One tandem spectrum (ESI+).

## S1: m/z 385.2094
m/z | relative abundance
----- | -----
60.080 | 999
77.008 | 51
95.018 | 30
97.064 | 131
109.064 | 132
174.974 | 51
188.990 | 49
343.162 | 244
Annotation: Neutral losses: C3H6 to 343.162. Small ions: 109.064 C7H9O+, 97.064 C6H9O+, 60.080 C3H10N+. Tentative formulas, best first: C22H29N2O4+, score 0.09. It comes off at 14.8 min.

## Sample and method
Mass spectrometer: Orbitrap Fusion Lumos
Run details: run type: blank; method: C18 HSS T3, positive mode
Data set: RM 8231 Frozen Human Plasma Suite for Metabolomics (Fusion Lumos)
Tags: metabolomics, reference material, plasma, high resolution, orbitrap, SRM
